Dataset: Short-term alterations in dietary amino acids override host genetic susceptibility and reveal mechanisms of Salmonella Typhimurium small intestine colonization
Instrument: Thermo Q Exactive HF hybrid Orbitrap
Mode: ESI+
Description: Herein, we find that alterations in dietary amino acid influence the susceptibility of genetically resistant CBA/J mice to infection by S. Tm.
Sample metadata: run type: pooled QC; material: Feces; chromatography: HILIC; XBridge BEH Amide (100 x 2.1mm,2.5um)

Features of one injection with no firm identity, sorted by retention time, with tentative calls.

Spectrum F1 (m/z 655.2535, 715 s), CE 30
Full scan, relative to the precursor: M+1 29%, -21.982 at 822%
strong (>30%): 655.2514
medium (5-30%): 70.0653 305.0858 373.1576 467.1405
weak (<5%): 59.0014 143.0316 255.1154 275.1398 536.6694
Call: Ion C24H44N2NaO17+, likely [M+Na]+ of C24H44N2O17; structure open. Another ion of the same compound would help confirm this.

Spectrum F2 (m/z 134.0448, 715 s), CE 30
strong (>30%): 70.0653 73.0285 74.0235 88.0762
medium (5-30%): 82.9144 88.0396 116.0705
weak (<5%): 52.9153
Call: Assigned ions: 88.0396 C3H6NO2+, 74.0235 C2H4NO2+, 73.0285 C3H5O2+. Tentatively Aspartic acid, NC(CC(=O)O)C(=O)O (C4H7NO4, [M+H]+). The spectrum may be mixed.
Ranked candidates for C4H7NO4 [M+H]+: Aspartic acid, NC(CC(=O)O)C(=O)O 0.63; something else 0.37

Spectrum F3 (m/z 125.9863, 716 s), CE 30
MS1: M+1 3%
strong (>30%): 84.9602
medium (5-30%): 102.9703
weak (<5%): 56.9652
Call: Probably not a sample metabolite as such: calcium adduct ion, CaC3H4NO2+.

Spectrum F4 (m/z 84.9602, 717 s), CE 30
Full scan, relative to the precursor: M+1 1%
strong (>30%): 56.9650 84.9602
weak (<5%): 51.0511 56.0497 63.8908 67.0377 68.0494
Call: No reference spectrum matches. Formula: undetermined. Mass differences fit CO to 56.9650.

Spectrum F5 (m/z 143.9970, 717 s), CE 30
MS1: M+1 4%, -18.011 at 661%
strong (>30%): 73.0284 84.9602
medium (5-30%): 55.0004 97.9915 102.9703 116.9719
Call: Likely inorganic or metal-containing ion. This scan alone may not settle the call.

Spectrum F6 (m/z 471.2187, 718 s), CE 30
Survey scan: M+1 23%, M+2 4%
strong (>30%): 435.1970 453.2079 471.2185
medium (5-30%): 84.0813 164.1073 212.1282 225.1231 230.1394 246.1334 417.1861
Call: Assigned ions: 453.2079 C18H33N2O11+, 435.1970 C18H31N2O10+. Tentatively O=C(O)C(CCCCNCC(=O)C(O)C(O)C(O)CO)NCC(=O)C(O)C(O)C(O)CO or a related isomer (C18H34N2O12, [M+H]+).
Ranked candidates for C18H34N2O12 [M+H]+: O=C(O)C(CCCCNCC(=O)C(O)C(O)C(O)CO)NCC(=O)C(O)C(O)C(O)CO 0.19; NC(CCCCNCC1(O)OCC(O)C(OC2OC(CO)C(O)C(O)C2O)C1O)C(=O)O 0.12; NC(CCCCNCC(=O)C(O)C(OC1OC(CO)C(O)C(O)C1O)C(O)CO)C(=O)O 0.08; something else 0.61

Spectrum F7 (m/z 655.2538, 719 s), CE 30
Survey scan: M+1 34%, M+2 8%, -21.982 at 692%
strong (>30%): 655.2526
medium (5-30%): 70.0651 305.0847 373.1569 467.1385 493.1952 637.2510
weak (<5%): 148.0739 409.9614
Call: Ion C24H44N2NaO17+, likely [M+Na]+ of C24H44N2O17; structure open. Another ion of the same compound would help confirm this.

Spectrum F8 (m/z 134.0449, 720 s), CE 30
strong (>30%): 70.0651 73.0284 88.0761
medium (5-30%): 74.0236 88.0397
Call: Tentatively Aspartic acid, NC(CC(=O)O)C(=O)O (C4H7NO4, [M+H]+). The spectrum may be mixed.
Ranked candidates for C4H7NO4 [M+H]+: Aspartic acid, NC(CC(=O)O)C(=O)O 0.63; something else 0.37
